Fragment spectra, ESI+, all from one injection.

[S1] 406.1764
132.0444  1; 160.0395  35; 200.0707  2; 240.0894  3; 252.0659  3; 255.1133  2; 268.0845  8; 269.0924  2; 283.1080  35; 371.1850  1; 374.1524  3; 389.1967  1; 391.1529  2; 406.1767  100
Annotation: Ion C23H24N3O4+, likely [M+H]+ of C23H23N3O4; structure open. Confidence 0.88. It comes off at 505 s.
Assigned peaks: 160.0395 C9H6NO2+ | 200.0707 C12H10NO2+ | 252.0659 C15H10NO3+ | 255.1133 C15H15N2O2+ | 268.0845 C15H12N2O3+• | 269.0924 C15H13N2O3+ | 283.1080 C16H15N2O3+ | 406.1767 C23H24N3O4+ precursor

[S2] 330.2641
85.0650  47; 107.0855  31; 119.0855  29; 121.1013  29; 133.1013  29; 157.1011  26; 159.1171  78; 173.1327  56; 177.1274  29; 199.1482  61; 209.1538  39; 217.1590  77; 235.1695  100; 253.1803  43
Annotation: Ion C18H36NO4+, likely [M+NH4]+ of C18H32O4; structure open. Confidence 0.88. It comes off at 488 s.
Assigned peaks: 85.0650 C5H9O+ | 107.0855 C8H11+ | 119.0855 C9H11+ | 121.1013 C9H13+ | 133.1013 C10H13+ | 157.1011 C12H13+ | 159.1171 C12H15+ | 173.1327 C13H17+ | 177.1274 C12H17O+ | 199.1482 C15H19+ | 217.1590 C15H21O+ | 235.1695 C15H23O2+ (C3H13NO2 lost) | 253.1803 C15H25O3+ (C3H11NO lost)

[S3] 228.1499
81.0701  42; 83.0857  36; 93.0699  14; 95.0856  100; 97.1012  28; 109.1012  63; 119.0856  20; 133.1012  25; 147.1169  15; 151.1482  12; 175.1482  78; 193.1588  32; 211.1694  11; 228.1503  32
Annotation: Tentative composition C14H18N3+. Confidence 0.76. It comes off at 502 s.
Assigned peaks: 81.0701 C6H9+ | 83.0857 C6H11+ | 93.0699 C7H9+ | 95.0856 C7H11+ | 97.1012 C7H13+ | 109.1012 C8H13+ | 119.0856 C9H11+ | 133.1012 C10H13+ (C4H5N3 lost) | 147.1169 C11H15+ (C3H3N3 lost) | 228.1503 C14H18N3+ precursor

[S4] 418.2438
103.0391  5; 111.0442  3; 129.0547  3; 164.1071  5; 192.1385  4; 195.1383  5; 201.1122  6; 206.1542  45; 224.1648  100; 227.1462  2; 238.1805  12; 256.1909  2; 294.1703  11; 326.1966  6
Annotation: Tentative composition C20H36NO8+. Confidence 0.74. It comes off at 482 s.
Assigned peaks: 103.0391 C4H7O3+ | 164.1071 C10H14NO+ | 192.1385 C12H18NO+ | 195.1383 C12H19O2+ | 201.1122 C10H17O4+ | 206.1542 C13H20NO+ | 224.1648 C13H22NO2+ | 238.1805 C14H24NO2+ | 326.1966 C17H28NO5+ (C3H8O3 lost)

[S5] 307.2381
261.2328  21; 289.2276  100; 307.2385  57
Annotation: Ion C18H31N2O2+, likely [M+H]+ of C18H30N2O2; structure open. Confidence 0.80. It comes off at 529 s.
Assigned peaks: 261.2328 C17H29N2+ (CH2O2 lost) | 289.2276 C18H29N2O+ (H2O lost) | 307.2385 C18H31N2O2+ precursor

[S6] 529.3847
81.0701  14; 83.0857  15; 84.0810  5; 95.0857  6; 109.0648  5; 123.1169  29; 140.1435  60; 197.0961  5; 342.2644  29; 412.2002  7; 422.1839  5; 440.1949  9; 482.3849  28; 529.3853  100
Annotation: Ion C28H53N2O7+, likely [M+H]+ of C28H52N2O7; structure open. Confidence 0.85. It comes off at 510 s.
Assigned peaks: 81.0701 C6H9+ | 83.0857 C6H11+ | 84.0810 C5H10N+ | 95.0857 C7H11+ | 109.0648 C7H9O+ | 123.1169 C9H15+ | 140.1435 C9H18N+ | 197.0961 C14H13O+ | 342.2644 C19H36NO4+ | 529.3853 C28H53N2O7+ precursor

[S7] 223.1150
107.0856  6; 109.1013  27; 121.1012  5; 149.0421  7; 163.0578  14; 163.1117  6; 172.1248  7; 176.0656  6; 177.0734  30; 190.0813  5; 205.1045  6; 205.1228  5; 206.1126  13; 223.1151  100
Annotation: Ion C13H19OS+, likely [M+H]+ of C13H18OS; structure open. Confidence 0.82. It comes off at 481 s.
Assigned peaks: 107.0856 C8H11+ | 109.1013 C8H13+ | 121.1012 C9H13+ | 149.0421 C9H9S+ (C4H10O lost) | 163.0578 C10H11S+ (C3H8O lost) | 163.1117 C11H15O+ (C2H4S lost) | 172.1248 C13H16+• | 176.0656 C11H12S+• | 177.0734 C11H13S+ (C2H6O lost) | 190.0813 C12H14S+• | 205.1045 C13H17S+ (H2O lost) | 206.1126 C13H18S+• | 223.1151 C13H19OS+ precursor

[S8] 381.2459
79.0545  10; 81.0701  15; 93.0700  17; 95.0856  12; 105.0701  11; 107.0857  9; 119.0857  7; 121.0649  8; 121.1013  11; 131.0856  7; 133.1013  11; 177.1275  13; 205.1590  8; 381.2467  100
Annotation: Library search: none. Candidate ion formulas, none certain: C22H37O3S+, score 0.56. Assuming C22H37O3S+: peaks explained: 205.1590 C14H21O+, 177.1275 C12H17O+, 133.1013 C10H13+, 131.0856 C10H11+, 121.1013 C9H13+, 121.0649 C8H9O+, 119.0857 C9H11+, 107.0857 C8H11+, 105.0701 C8H9+, 95.0856 C7H11+, 93.0700 C7H9+, 81.0701 C6H9+, 79.0545 C6H7+. It comes off at 497 s.

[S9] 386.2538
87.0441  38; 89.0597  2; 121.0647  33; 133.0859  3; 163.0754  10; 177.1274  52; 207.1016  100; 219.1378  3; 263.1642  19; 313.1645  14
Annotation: [M+NH4]+ of C20H32O6, probably Cc1cc(CCC(=O)OCCOCCOCCO)cc(C(C)(C)C)c1O. Likely class: Benzene and substituted derivatives. Confidence 0.80. It comes off at 536 s.
Structure candidates for C20H32O6 [M+NH4]+, most likely first: Cc1cc(CCC(=O)OCCOCCOCCO)cc(C(C)(C)C)c1O: 80% | none of these: 20%
Assigned peaks: 87.0441 C4H7O2+ | 121.0647 C8H9O+ | 163.0754 C10H11O2+ | 177.1274 C12H17O+ (*Cc1cc(C)c(O)c(C(C)(C)C)c1) | 207.1016 C12H15O3+ | 313.1645 C16H25O6+ (*c1cc(CCC(=O)OCCOCCOCCO)cc(C)c1O)

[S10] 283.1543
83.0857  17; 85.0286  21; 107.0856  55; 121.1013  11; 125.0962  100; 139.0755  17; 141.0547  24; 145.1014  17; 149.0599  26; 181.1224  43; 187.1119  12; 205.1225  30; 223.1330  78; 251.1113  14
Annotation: Ion C15H23O5+, likely [M+H]+ of C15H22O5; structure open. Confidence 0.88. It comes off at 486 s.
Assigned peaks: 83.0857 C6H11+ | 85.0286 C4H5O2+ | 107.0856 C8H11+ | 121.1013 C9H13+ | 125.0962 C8H13O+ | 139.0755 C8H11O2+ | 141.0547 C7H9O3+ | 145.1014 C11H13+ | 149.0599 C9H9O2+ | 181.1224 C11H17O2+ | 187.1119 C13H15O+ (C2H8O4 lost) | 205.1225 C13H17O2+ (C2H6O3 lost) | 223.1330 C13H19O3+ (C2H4O2 lost)

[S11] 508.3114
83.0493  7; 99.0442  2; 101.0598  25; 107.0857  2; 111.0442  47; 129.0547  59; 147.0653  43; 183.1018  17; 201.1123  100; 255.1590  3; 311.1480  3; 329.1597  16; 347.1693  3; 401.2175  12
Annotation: [M+NH4]+ of C24H42O10, probably O=C(CCCCC(=O)OCCCCOC(=O)CCCCC(=O)OCCCCO)OCCCCO. Confidence 0.78. It comes off at 492 s.
Structure candidates for C24H42O10 [M+NH4]+, most likely first: O=C(CCCCC(=O)OCCCCOC(=O)CCCCC(=O)OCCCCO)OCCCCO: 78% | none of these: 22%
Assigned peaks: 83.0493 C5H7O+ | 101.0598 C5H9O2+ | 111.0442 C6H7O2+ | 129.0547 C6H9O3+ | 147.0653 C6H11O4+ | 183.1018 C10H15O3+ | 201.1123 C10H17O4+ (*C(=O)CCCCC(=O)OCCCCO)

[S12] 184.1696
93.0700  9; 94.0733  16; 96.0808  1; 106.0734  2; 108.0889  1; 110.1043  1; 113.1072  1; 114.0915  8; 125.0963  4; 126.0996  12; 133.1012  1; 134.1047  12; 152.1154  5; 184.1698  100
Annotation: Tentative composition C11H22NO+. This scan alone may not settle the call. It comes off at 499 s.

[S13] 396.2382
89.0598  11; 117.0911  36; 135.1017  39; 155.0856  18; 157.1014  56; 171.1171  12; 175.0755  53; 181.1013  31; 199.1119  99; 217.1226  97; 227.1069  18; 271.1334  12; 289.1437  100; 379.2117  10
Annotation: Ion C21H34NO6+, likely [M+NH4]+ of C21H30O6; structure open. Confidence 0.95. It comes off at 520 s.
Assigned peaks: 117.0911 C6H13O2+ | 135.1017 C6H15O3+ | 155.0856 C12H11+ | 157.1014 C12H13+ | 171.1171 C13H15+ | 175.0755 C11H11O2+ | 181.1013 C14H13+ | 199.1119 C14H15O+ | 217.1226 C14H17O2+ | 379.2117 C21H31O6+ (NH3 lost)

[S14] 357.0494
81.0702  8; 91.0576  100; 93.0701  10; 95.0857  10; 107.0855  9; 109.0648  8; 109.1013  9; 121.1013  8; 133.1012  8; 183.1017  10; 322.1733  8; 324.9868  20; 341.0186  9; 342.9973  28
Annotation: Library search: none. Candidate ion formulas, none certain: C15H18ClN2O2S2+, score 0.14. Fragments with one fitting formula: 133.1012 C10H13+, 121.1013 C9H13+, 109.1013 C8H13+, 109.0648 C7H9O+, 107.0855 C8H11+, 95.0857 C7H11+, 93.0701 C7H9+, 81.0702 C6H9+. It comes off at 487 s.

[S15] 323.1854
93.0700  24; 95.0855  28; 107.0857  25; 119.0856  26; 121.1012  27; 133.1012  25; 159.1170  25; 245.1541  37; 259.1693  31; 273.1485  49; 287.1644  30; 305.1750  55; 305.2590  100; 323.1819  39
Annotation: Ion C18H27O5+, likely [M+H]+ of C18H26O5; structure open. Confidence 0.87. It comes off at 496 s.
Assigned peaks: 93.0700 C7H9+ | 95.0855 C7H11+ | 107.0857 C8H11+ | 119.0856 C9H11+ | 121.1012 C9H13+ | 133.1012 C10H13+ | 159.1170 C12H15+ | 245.1541 C16H21O2+ (C2H6O3 lost) | 259.1693 C17H23O2+ (CH2O2 + H2O lost) | 273.1485 C17H21O3+ (CH6O2 lost) | 287.1644 C18H23O3+ (2 H2O lost) | 305.1750 C18H25O4+ (H2O lost) | 323.1819 C18H27O5+ precursor

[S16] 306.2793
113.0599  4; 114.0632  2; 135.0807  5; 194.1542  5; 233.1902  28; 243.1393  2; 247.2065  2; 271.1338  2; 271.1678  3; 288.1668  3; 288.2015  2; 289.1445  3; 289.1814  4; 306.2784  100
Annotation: Ion C20H36NO+, likely [M+H]+ of C20H35NO; structure open. Confidence 0.71. It comes off at 528 s.
Assigned peaks: 135.0807 C9H11O+ | 194.1542 C12H20NO+ | 233.1902 C16H25O+ (C4H11N lost) | 247.2065 C17H27O+ (C3H9N lost) | 306.2784 C20H36NO+ precursor

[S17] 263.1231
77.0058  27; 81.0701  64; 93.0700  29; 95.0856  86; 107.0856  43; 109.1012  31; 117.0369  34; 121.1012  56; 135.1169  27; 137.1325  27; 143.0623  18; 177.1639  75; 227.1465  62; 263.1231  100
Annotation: Tentative composition C13H24ClOS+. Confidence 0.53. It comes off at 534 s.
Assigned peaks: 77.0058 C2H5OS+ | 81.0701 C6H9+ | 93.0700 C7H9+ | 95.0856 C7H11+ | 107.0856 C8H11+ | 109.1012 C8H13+ | 117.0369 C5H9OS+ | 121.1012 C9H13+ | 135.1169 C10H15+ | 137.1325 C10H17+ | 143.0623 C8H12Cl+ | 177.1639 C13H21+ (H3ClOS lost) | 227.1465 C13H23OS+ (HCl lost) | 263.1231 C13H24ClOS+ precursor

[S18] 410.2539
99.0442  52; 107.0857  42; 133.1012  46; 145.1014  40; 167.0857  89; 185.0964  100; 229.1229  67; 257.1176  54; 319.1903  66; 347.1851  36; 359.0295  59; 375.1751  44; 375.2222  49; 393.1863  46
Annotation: Ion formula C22H36NO6+; adduct and structure open. This scan alone may not settle the call. Confidence 0.98. It comes off at 520 s.
Assigned peaks: 99.0442 C5H7O2+ | 107.0857 C8H11+ | 133.1012 C10H13+ | 145.1014 C11H13+ | 167.0857 C13H11+ | 185.0964 C13H13O+ | 319.1903 C19H27O4+ (C3H9NO2 lost) | 347.1851 C20H27O5+ (C2H9NO lost)

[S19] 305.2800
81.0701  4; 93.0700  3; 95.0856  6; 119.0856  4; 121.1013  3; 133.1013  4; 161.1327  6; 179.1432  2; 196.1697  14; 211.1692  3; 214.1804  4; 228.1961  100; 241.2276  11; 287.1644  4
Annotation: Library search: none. Candidate ion formulas, none certain: C16H37N2O3+, score 0.28. Fragments with one fitting formula: 95.0856 C7H11+. It comes off at 520 s.

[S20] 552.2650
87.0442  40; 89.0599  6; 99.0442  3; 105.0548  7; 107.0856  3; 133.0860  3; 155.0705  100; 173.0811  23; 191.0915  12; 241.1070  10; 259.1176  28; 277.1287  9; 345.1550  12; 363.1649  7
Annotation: [M+NH4]+ of C24H38O13, probably CC(O)CC(=O)OC(C)CC(=O)OC(C)CC(=O)OC(C)CC(=O)OC(C)CC(=O)OC(C)CC(=O)O. Confidence 0.75. It comes off at 493 s.
Structure candidates for C24H38O13 [M+NH4]+, most likely first: CC(O)CC(=O)OC(C)CC(=O)OC(C)CC(=O)OC(C)CC(=O)OC(C)CC(=O)OC(C)CC(=O)O: 75% | none of these: 25%
Assigned peaks: 87.0442 C4H7O2+ | 89.0599 C4H9O2+ | 105.0548 C4H9O3+ | 155.0705 C8H11O3+ | 173.0811 C8H13O4+ | 191.0915 C8H15O5+ | 241.1070 C12H17O5+ | 259.1176 C12H19O6+ | 277.1287 C12H21O7+ | 345.1550 C16H25O8+ | 363.1649 C16H27O9+

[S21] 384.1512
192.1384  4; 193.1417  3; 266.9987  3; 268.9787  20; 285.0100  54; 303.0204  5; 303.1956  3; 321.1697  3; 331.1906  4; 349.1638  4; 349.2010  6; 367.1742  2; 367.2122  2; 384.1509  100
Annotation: Reads as siloxane background ion. Confidence 0.95. It comes off at 484 s.

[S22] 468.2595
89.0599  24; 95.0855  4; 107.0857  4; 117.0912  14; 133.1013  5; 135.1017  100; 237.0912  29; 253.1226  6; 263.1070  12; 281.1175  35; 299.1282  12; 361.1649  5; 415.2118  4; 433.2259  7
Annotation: Ion C24H38NO8+, likely [M+NH4]+ of C24H34O8; structure open. This scan alone may not settle the call. Confidence 0.91. It comes off at 493 s.
Assigned peaks: 89.0599 C4H9O2+ | 117.0912 C6H13O2+ | 133.1013 C10H13+ | 135.1017 C6H15O3+ | 237.0912 C16H13O2+ | 253.1226 C17H17O2+

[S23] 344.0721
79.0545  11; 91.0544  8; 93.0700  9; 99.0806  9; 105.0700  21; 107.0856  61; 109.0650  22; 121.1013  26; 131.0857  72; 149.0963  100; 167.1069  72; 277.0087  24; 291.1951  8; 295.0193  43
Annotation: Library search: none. Candidate ion formulas, none certain: C15H19ClNO4S+, score 0.09. Fragments with one fitting formula: 131.0857 C10H11+, 121.1013 C9H13+, 109.0650 C7H9O+, 107.0856 C8H11+, 105.0700 C8H9+, 99.0806 C6H11O+, 93.0700 C7H9+, 91.0544 C7H7+, 79.0545 C6H7+. It comes off at 491 s.

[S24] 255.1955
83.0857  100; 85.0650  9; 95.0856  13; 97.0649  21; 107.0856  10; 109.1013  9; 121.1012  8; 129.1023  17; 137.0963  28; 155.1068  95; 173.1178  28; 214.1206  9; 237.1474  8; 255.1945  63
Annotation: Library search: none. Candidate ion formulas, none certain: C15H27O3+, score 0.83. Assuming C15H27O3+: assigned ions: 173.1178 C9H17O3+, 155.1068 C9H15O2+, 137.0963 C9H13O+, 121.1012 C9H13+, 109.1013 C8H13+, 107.0856 C8H11+, 97.0649 C6H9O+, 95.0856 C7H11+, 85.0650 C5H9O+, 83.0857 C6H11+. It comes off at 482 s.

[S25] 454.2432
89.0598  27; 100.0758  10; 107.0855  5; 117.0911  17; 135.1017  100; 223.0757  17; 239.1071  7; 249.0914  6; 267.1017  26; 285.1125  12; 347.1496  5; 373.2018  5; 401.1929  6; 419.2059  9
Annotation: Tentative composition C23H36NO8+. Confidence 0.52. It comes off at 481 s.
Assigned peaks: 89.0598 C4H9O2+ | 107.0855 C8H11+ | 117.0911 C6H13O2+ | 135.1017 C6H15O3+ | 223.0757 C15H11O2+ | 239.1071 C16H15O2+ | 249.0914 C17H13O2+ | 373.2018 C22H29O5+ (CH7NO3 lost) | 419.2059 C23H31O7+ (H2O + NH3 lost)

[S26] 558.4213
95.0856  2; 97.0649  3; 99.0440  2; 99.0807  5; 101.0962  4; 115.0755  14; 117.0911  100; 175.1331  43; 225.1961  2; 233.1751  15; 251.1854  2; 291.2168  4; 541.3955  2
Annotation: Tentatively PPG (9), CC(O)COC(C)COC(C)COC(C)COC(C)COC(C)COC(C)COC(C)COC(C)CO (C27H56O10, [M+NH4]+). Likely class: Organooxygen compounds. Confidence 0.66. It comes off at 514 s.
Structure candidates for C27H56O10 [M+NH4]+, most likely first: PPG (9), CC(O)COC(C)COC(C)COC(C)COC(C)COC(C)COC(C)COC(C)COC(C)CO: 66% | none of these: 34%
Assigned peaks: 99.0807 C6H11O+ | 115.0755 C6H11O2+ | 117.0911 C6H13O2+ | 175.1331 C9H19O3+ | 233.1751 C12H25O4+ | 291.2168 C15H31O5+

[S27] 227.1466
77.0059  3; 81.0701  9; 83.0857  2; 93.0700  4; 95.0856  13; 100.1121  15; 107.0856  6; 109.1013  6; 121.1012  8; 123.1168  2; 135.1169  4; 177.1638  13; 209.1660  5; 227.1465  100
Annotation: Ion C13H23OS+, likely [M+H]+ of C13H22OS; structure open. This scan alone may not settle the call. Confidence 0.82. It comes off at 532 s.
Assigned peaks: 77.0059 C2H5OS+ | 81.0701 C6H9+ | 83.0857 C6H11+ | 93.0700 C7H9+ | 95.0856 C7H11+ | 107.0856 C8H11+ | 109.1013 C8H13+ | 121.1012 C9H13+ | 123.1168 C9H15+ | 135.1169 C10H15+ (C3H8OS lost) | 177.1638 C13H21+ (H2OS lost) | 227.1465 C13H23OS+ precursor

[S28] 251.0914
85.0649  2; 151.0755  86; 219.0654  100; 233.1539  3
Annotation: [M+H]+ of C13H14O5; a weak lead is Dimethyl (p-methoxybenzylidene)malonate, COC(=O)C(=Cc1ccc(OC)cc1)C(=O)OC or something close to it. Confidence 0.60. It comes off at 538 s.
Structure candidates for C13H14O5 [M+H]+, most likely first: Dimethyl (p-methoxybenzylidene)malonate, COC(=O)C(=Cc1ccc(OC)cc1)C(=O)OC: 30% | none of these: 70%
Assigned peaks: 151.0755 C9H11O2+ | 219.0654 C12H11O4+ (CH4O lost)

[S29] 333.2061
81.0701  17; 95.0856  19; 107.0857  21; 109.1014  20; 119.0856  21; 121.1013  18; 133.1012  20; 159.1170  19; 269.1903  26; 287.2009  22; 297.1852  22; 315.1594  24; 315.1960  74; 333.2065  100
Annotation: Ion C20H29O4+, likely [M+H]+ of C20H28O4; structure open. Confidence 0.79. It comes off at 497 s.
Assigned peaks: 81.0701 C6H9+ | 95.0856 C7H11+ | 107.0857 C8H11+ | 109.1014 C8H13+ | 119.0856 C9H11+ | 121.1013 C9H13+ | 133.1012 C10H13+ | 159.1170 C12H15+ | 269.1903 C19H25O+ (CH2O2 + H2O lost) | 287.2009 C19H27O2+ (CH2O2 lost) | 297.1852 C20H25O2+ (2 H2O lost) | 315.1960 C20H27O3+ (H2O lost) | 333.2065 C20H29O4+ precursor

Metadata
Source given for the study: environmental samples
Acquired on: Q Exactive
Study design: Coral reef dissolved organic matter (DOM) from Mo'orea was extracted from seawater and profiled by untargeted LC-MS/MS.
Setting: coral reef, Mo'orea
Method: Q Exactive LC-MS/MS, PPL extract
Material: seawater DOM (PPL extract)
Data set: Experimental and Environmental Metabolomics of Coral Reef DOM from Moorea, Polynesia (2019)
